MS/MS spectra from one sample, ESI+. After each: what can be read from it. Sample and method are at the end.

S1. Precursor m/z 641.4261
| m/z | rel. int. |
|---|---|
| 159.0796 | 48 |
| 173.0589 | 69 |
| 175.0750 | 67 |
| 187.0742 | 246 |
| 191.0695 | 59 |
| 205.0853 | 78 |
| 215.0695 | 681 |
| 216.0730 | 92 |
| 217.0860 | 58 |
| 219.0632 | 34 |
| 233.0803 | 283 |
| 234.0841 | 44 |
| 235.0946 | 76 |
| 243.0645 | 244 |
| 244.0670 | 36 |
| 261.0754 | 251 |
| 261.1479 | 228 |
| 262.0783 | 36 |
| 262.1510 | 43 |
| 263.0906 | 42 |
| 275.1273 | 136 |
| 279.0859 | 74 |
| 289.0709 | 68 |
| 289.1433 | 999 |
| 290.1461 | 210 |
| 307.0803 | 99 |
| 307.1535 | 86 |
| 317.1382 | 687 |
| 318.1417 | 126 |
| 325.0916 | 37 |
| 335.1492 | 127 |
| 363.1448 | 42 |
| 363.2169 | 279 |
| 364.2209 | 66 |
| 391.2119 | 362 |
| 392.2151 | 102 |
Ion C35H61O10+, likely [M+H]+ of C35H60O10; structure open. Another ion of the same compound would help confirm this. Elutes at 6.8 min.
Peak formulas, by exact mass: 159.0796 = C11H11O+; 173.0589 = C11H9O2+; 175.0750 = C11H11O2+; 187.0742 = C12H11O2+; 191.0695 = C11H11O3+; 205.0853 = C12H13O3+; 215.0695 = C13H11O3+; 217.0860 = C13H13O3+; 233.0803 = C13H13O4+; 235.0946 = C13H15O4+; 243.0645 = C14H11O4+; 261.0754 = C14H13O5+; 261.1479 = C16H21O3+; 263.0906 = C14H15O5+; 275.1273 = C16H19O4+; 279.0859 = C14H15O6+; 289.0709 = C15H13O6+; 289.1433 = C17H21O4+; 307.0803 = C15H15O7+; 307.1535 = C17H23O5+; 317.1382 = C18H21O5+; 335.1492 = C18H23O6+; 363.2169 = C21H31O5+

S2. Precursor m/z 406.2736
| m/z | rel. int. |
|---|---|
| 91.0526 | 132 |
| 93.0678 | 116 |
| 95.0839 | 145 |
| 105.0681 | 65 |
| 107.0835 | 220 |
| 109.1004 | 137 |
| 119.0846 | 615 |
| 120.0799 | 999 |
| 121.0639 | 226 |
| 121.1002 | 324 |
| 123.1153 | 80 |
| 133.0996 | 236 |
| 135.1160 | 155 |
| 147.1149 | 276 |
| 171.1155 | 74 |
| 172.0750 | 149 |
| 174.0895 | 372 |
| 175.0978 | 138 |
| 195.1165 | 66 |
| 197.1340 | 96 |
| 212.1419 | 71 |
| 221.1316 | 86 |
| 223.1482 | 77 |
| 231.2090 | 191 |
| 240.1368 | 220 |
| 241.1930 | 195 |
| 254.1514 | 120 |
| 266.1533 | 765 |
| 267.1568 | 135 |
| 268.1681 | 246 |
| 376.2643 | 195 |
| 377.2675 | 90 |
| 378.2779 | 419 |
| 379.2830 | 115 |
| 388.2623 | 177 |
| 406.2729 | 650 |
Precursor loses H2O to 388.2623, CO to 378.2779. Ranked ion formulas (unconfirmed): C27H36NO2+, score 0.86. Under C27H36NO2+: peaks explained: 388.2623 C27H34NO+, 378.2779 C26H36NO+, 376.2643 C26H34NO+, 268.1681 C18H22NO+, 266.1533 C18H20NO+, 254.1514 C17H20NO+, 241.1930 C18H25+, 240.1368 C16H18NO+, 231.2090 C17H27+, 223.1482 C17H19+, 221.1316 C17H17+, 212.1419 C15H18N+, 195.1165 C15H15+, 174.0895 C11H12NO+, 172.0750 C11H10NO+, 171.1155 C13H15+, 135.1160 C10H15+, 133.0996 C10H13+, 123.1153 C9H15+, 121.1002 C9H13+, 121.0639 C8H9O+, 120.0799 C8H10N+, 119.0846 C9H11+, 109.1004 C8H13+, 95.0839 C7H11+. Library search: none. Elutes at 5.9 min.

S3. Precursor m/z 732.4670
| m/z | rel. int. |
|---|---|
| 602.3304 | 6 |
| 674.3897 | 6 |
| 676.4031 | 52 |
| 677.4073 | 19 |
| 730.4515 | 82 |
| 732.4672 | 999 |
Precursor loses C4H8 to 676.4031. Ranked ion formulas (unconfirmed): C41H66NO10+, score 0.18. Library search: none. Elutes at 6.6 min.

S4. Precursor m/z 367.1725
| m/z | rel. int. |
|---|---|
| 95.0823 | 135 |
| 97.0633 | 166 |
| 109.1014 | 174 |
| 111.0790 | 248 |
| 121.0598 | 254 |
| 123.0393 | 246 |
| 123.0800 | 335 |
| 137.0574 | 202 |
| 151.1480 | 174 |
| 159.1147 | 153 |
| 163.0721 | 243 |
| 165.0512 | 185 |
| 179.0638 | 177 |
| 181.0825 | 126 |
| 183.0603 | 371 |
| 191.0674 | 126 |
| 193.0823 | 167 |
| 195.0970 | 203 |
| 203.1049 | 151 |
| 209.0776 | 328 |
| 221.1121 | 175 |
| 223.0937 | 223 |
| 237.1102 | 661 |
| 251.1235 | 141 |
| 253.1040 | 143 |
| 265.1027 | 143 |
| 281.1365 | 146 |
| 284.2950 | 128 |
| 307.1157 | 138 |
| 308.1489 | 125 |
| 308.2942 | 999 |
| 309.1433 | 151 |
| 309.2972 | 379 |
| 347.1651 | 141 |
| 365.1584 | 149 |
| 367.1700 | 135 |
Tentative composition C19H27O7+. This scan alone may not settle the call. Some main peaks are unassigned, so the spectrum may be mixed. Elutes at 6.2 min.

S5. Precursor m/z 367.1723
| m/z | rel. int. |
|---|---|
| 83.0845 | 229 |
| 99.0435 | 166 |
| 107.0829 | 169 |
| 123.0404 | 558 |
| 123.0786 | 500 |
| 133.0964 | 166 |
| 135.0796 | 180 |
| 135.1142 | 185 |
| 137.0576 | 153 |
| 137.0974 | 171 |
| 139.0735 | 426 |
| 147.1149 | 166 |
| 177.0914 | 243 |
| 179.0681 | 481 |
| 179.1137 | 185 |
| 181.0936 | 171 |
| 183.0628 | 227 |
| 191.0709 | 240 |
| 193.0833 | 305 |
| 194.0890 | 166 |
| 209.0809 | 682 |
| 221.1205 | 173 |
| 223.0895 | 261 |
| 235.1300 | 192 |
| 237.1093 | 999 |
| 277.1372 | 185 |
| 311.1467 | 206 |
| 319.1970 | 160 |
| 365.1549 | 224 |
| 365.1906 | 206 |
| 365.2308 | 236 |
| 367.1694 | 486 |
Tentative composition C19H27O7+. This scan alone may not settle the call. Some main peaks are unassigned, so the spectrum may be mixed. Elutes at 6.1 min.

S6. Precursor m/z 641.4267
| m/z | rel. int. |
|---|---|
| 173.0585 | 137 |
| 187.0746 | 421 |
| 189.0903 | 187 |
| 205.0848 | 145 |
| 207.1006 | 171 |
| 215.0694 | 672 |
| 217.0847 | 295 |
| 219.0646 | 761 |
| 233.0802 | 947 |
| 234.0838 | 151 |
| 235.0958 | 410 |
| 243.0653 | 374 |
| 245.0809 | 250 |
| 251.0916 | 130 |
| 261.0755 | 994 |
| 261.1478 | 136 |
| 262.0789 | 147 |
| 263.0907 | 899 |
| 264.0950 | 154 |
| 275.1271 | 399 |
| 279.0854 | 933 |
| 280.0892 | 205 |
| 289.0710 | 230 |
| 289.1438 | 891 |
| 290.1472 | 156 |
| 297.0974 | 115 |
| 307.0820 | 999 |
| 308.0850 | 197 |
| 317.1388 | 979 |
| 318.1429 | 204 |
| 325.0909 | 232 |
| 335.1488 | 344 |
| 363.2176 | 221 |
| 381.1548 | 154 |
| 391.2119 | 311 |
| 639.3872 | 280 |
Ion C35H61O10+, likely [M+H]+ of C35H60O10; structure open. Another ion of the same compound would help confirm this. Elutes at 6.8 min.
Peak formulas, by exact mass: 173.0585 = C11H9O2+; 187.0746 = C12H11O2+; 189.0903 = C12H13O2+; 205.0848 = C12H13O3+; 207.1006 = C12H15O3+; 215.0694 = C13H11O3+; 217.0847 = C13H13O3+; 219.0646 = C12H11O4+; 233.0802 = C13H13O4+; 235.0958 = C13H15O4+; 243.0653 = C14H11O4+; 245.0809 = C14H13O4+; 251.0916 = C13H15O5+; 261.0755 = C14H13O5+; 261.1478 = C16H21O3+; 263.0907 = C14H15O5+; 275.1271 = C16H19O4+; 279.0854 = C14H15O6+; 289.0710 = C15H13O6+; 289.1438 = C17H21O4+; 297.0974 = C14H17O7+; 307.0820 = C15H15O7+; 317.1388 = C18H21O5+; 325.0909 = C15H17O8+; 335.1488 = C18H23O6+; 363.2176 = C21H31O5+

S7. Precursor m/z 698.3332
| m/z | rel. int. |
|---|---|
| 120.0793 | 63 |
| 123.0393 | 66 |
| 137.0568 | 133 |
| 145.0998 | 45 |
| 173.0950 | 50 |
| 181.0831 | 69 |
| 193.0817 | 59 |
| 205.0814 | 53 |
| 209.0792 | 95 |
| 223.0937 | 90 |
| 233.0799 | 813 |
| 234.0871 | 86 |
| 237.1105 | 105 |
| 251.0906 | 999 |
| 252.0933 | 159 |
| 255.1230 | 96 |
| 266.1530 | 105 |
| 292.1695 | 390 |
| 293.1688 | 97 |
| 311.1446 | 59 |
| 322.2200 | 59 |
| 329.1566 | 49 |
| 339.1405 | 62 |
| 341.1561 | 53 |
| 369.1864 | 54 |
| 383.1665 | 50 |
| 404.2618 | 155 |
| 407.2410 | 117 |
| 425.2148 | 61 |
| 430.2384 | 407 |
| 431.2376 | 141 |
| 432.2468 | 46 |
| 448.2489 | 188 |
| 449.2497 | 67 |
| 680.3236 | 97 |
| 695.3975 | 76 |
No formula scored well. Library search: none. Elutes at 6.1 min.

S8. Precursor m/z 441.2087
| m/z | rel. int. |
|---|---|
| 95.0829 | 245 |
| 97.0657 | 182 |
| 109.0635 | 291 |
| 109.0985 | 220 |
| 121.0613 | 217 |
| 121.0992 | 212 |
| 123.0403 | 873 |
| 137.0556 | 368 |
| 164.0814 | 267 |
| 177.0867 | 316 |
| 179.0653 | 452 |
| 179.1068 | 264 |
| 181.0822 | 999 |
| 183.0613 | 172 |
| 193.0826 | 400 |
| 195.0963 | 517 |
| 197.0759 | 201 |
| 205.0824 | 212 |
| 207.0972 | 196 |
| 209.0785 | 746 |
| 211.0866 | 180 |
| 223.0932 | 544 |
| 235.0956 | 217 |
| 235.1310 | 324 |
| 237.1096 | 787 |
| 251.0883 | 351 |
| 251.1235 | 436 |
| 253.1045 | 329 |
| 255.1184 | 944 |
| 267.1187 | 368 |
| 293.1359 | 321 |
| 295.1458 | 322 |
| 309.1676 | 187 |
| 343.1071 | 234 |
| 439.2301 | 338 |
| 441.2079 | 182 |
Ion C20H34NaO9+, likely [M+Na]+ of C20H34O9; structure open. This scan alone may not settle the call. Elutes at 6.6 min.
Peak formulas, by exact mass: 97.0657 = C6H9O+; 109.0635 = C7H9O+; 121.0613 = C6H10NaO+; 123.0403 = C5H8NaO2+; 137.0556 = C6H10NaO2+; 177.0867 = C9H14NaO2+; 179.1068 = C11H15O2+; 181.0822 = C8H14NaO3+; 183.0613 = C7H12NaO4+; 193.0826 = C9H14NaO3+; 205.0824 = C10H14NaO3+; 207.0972 = C10H16NaO3+; 223.0932 = C10H16NaO4+; 235.0956 = C13H15O4+; 251.0883 = C11H16NaO5+ loss of C9H18O4; 251.1235 = C12H20NaO4+ loss of C8H14O5; 255.1184 = C11H20NaO5+ loss of C9H14O4; 267.1187 = C12H20NaO5+ loss of C8H14O4; 293.1359 = C14H22NaO5+ loss of C6H12O4; 441.2079 = precursor

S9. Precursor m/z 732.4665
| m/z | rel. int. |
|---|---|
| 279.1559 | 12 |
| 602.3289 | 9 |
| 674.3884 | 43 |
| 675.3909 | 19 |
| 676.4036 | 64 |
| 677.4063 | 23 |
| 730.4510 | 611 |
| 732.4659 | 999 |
Precursor loses C4H8 to 676.4036. Ranked ion formulas (unconfirmed): C41H66NO10+, score 0.18. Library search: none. Elutes at 6.7 min.

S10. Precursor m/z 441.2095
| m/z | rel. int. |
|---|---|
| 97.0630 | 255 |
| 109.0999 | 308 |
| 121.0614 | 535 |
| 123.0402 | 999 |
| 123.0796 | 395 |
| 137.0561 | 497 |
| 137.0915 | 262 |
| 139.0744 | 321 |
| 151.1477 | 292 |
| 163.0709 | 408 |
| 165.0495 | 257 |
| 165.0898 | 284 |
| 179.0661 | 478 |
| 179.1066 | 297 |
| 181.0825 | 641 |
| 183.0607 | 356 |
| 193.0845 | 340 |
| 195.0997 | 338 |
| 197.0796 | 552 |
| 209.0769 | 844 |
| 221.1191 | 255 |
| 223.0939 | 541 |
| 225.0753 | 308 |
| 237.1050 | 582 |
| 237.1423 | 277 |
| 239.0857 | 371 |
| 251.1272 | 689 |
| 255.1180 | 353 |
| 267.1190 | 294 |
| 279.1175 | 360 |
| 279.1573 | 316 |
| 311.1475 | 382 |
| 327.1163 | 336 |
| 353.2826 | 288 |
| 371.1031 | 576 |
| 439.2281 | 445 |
Ion C20H34NaO9+, likely [M+Na]+ of C20H34O9; structure open. This scan alone may not settle the call. Elutes at 6.2 min.
Peak formulas, by exact mass: 97.0630 = C4H10NaO+; 109.0999 = C8H13+; 121.0614 = C6H10NaO+; 123.0402 = C5H8NaO2+; 123.0796 = C8H11O+; 137.0561 = C6H10NaO2+; 139.0744 = C8H11O2+; 151.1477 = C11H19+; 165.0898 = C10H13O2+; 179.0661 = C8H12NaO3+; 179.1066 = C11H15O2+; 181.0825 = C8H14NaO3+; 183.0607 = C7H12NaO4+; 193.0845 = C11H13O3+; 197.0796 = C10H13O4+; 209.0769 = C9H14NaO4+; 225.0753 = C11H13O5+; 251.1272 = C14H19O4+ loss of C6H15NaO5; 255.1180 = C11H20NaO5+ loss of C9H14O4; 267.1190 = C12H20NaO5+ loss of C8H14O4; 279.1175 = C13H20NaO5+ loss of C7H14O4

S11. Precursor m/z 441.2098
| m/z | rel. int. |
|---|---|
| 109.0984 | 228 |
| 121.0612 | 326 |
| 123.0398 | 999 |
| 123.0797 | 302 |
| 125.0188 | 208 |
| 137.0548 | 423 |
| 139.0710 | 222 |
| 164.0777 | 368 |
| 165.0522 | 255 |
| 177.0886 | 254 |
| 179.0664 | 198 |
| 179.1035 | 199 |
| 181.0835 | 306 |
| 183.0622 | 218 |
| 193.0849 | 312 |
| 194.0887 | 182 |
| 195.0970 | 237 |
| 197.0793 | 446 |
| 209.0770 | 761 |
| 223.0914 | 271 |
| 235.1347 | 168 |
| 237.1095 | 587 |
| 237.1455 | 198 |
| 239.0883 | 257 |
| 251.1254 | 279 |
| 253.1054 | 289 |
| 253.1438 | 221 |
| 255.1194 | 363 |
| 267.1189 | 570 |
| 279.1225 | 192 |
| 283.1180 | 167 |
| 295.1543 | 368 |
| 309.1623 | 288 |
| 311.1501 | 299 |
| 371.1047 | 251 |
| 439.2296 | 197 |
Ion C20H34NaO9+, likely [M+Na]+ of C20H34O9; structure open. This scan alone may not settle the call. Elutes at 6.6 min.
Peak formulas, by exact mass: 121.0612 = C6H10NaO+; 123.0797 = C8H11O+; 165.0522 = C7H10NaO3+; 177.0886 = C9H14NaO2+; 179.0664 = C8H12NaO3+; 179.1035 = C9H16NaO2+; 181.0835 = C8H14NaO3+; 183.0622 = C7H12NaO4+; 193.0849 = C11H13O3+; 195.0970 = C9H16NaO3+; 197.0793 = C10H13O4+; 209.0770 = C9H14NaO4+; 223.0914 = C10H16NaO4+; 237.1455 = C12H22NaO3+; 239.0883 = C10H16NaO5+; 253.1438 = C14H21O4+ loss of C6H13NaO5; 255.1194 = C11H20NaO5+ loss of C9H14O4; 267.1189 = C12H20NaO5+ loss of C8H14O4; 283.1180 = C14H19O6+ loss of C6H15NaO3; 295.1543 = C16H23O5+ loss of C4H11NaO4; 311.1501 = C16H23O6+ loss of C4H11NaO3

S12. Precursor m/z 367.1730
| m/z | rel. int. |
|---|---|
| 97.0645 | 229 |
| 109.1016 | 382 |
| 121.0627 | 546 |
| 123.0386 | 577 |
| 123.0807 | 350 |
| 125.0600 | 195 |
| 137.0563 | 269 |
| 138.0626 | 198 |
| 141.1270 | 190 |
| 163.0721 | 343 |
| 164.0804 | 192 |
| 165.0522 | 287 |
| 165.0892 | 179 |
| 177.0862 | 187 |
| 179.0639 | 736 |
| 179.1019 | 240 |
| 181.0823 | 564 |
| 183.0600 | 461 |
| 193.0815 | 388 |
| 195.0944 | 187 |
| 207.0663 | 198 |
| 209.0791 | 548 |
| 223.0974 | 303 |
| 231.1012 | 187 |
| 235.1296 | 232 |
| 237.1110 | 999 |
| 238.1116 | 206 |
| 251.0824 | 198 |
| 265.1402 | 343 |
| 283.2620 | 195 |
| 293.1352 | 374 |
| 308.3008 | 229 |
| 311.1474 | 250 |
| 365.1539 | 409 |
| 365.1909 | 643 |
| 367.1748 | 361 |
Tentative composition C19H27O7+. This scan alone may not settle the call. Some main peaks are unassigned, so the spectrum may be mixed. Elutes at 6.2 min.

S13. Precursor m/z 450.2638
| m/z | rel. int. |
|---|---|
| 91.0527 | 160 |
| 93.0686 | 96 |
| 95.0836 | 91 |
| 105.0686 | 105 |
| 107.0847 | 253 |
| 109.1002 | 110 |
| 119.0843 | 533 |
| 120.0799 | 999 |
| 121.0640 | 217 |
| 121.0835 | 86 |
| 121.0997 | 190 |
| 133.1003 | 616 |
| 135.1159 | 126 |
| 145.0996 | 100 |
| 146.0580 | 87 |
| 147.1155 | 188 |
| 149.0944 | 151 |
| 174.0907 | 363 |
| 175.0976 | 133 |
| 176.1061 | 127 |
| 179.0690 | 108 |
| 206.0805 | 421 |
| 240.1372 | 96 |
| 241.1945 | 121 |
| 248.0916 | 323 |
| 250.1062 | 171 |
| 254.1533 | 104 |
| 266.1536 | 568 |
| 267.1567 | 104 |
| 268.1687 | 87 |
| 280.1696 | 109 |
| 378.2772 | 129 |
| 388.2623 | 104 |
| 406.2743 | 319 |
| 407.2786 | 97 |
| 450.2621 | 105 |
Precursor loses CO2 to 406.2743. Ranked ion formulas (unconfirmed): C28H36NO4+, score 0.55. The first would be C28H35NO4 as [M+H]+. Under C28H36NO4+: main product ions: 406.2743 C27H36NO2+, 388.2623 C27H34NO+, 378.2772 C26H36NO+, 280.1696 C19H22NO+, 268.1687 C18H22NO+, 266.1536 C18H20NO+, 254.1533 C17H20NO+, 250.1062 C13H16NO4+, 248.0916 C13H14NO4+, 241.1945 C18H25+, 240.1372 C16H18NO+, 206.0805 C11H12NO3+, 179.0690 C10H11O3+, 176.1061 C11H14NO+, 174.0907 C11H12NO+, 149.0944 C10H13O+, 147.1155 C11H15+, 145.0996 C11H13+, 135.1159 C10H15+, 133.1003 C10H13+, 121.0997 C9H13+, 121.0640 C8H9O+, 120.0799 C8H10N+, 119.0843 C9H11+, 109.1002 C8H13+, 107.0847 C8H11+, 105.0686 C8H9+, 93.0686 C7H9+, 91.0527 C7H7+. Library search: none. Elutes at 5.9 min.

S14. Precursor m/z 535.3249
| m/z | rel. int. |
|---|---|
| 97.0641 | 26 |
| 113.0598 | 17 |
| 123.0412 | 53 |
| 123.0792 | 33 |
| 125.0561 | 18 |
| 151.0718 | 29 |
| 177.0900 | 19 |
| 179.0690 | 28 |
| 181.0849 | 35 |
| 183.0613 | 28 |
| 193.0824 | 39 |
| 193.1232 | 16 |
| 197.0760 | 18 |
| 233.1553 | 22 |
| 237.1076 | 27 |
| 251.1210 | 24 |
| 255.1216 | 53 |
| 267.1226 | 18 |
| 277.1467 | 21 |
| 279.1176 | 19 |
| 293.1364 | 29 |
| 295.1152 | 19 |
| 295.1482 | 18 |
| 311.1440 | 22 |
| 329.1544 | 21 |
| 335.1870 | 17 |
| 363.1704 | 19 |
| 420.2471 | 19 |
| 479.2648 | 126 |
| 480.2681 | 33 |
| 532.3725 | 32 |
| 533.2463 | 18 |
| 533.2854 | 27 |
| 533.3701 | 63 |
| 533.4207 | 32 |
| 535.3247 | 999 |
Tentative composition C28H48NaO8+. Another ion of the same compound would help confirm this. Elutes at 6.5 min.
Peak formulas, by exact mass: 97.0641 = C6H9O+; 113.0598 = C6H9O2+; 123.0412 = C5H8NaO2+; 123.0792 = C8H11O+; 125.0561 = C5H10NaO2+; 151.0718 = C7H12NaO2+; 177.0900 = C11H13O2+; 179.0690 = C10H11O3+; 181.0849 = C10H13O3+; 183.0613 = C7H12NaO4+; 193.0824 = C9H14NaO3+; 237.1076 = C11H18NaO4+; 255.1216 = C13H19O5+; 267.1226 = C14H19O5+; 295.1482 = C14H24NaO5+; 311.1440 = C14H24NaO6+; 329.1544 = C14H26NaO7+; 420.2471 = C22H37NaO6+•; 535.3247 = precursor

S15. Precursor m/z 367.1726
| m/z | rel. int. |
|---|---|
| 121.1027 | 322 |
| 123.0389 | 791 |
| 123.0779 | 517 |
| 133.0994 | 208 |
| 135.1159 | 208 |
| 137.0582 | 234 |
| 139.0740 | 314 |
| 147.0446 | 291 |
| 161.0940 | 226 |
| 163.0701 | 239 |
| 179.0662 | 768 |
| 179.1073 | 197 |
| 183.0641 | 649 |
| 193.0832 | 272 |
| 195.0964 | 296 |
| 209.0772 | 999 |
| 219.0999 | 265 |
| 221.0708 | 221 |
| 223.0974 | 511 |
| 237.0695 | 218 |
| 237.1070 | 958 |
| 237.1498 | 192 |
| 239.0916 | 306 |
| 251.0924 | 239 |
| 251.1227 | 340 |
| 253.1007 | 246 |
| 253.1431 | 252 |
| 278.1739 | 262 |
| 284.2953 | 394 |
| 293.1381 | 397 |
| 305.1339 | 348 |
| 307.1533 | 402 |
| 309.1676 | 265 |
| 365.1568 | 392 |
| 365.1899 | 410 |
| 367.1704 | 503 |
Tentative composition C19H27O7+. This scan alone may not settle the call. Some main peaks are unassigned, so the spectrum may be mixed. Elutes at 6.3 min.

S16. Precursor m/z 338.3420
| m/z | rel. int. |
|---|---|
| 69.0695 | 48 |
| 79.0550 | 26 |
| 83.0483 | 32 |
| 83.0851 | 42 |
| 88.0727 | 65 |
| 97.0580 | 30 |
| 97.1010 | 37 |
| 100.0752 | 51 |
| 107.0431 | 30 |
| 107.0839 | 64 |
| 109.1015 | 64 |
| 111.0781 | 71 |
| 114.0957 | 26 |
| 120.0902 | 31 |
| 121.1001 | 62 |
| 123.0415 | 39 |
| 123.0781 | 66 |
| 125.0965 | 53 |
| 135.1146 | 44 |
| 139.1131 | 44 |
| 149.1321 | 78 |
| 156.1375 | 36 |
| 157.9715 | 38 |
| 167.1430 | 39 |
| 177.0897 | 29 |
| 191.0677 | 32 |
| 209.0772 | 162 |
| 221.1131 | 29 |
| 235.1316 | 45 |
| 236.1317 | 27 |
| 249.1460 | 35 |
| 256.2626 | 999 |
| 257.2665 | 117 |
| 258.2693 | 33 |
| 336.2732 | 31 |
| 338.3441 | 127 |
Ion C22H44NO+, likely [M+H]+ of C22H43NO; structure open. Elutes at 6.7 min.
Peak formulas, by exact mass: 69.0695 = C5H9+; 83.0851 = C6H11+; 100.0752 = C5H10NO+; 107.0839 = C8H11+; 109.1015 = C8H13+; 121.1001 = C9H13+; 125.0965 = C8H13O+; 149.1321 = C11H17+ loss of C11H27NO; 256.2626 = C16H34NO+ loss of C6H10; 338.3441 = precursor

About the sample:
Organism: Aspergillus terreus
Acquired on: impact HD
Preparation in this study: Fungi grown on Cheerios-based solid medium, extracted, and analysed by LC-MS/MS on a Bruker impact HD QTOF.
Material: fungal culture extract
Medium: Cheerios-based medium
Dataset: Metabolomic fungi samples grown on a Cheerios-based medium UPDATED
Tags: Metabolomic, fungi, Microbes, Cheerios
MassIVE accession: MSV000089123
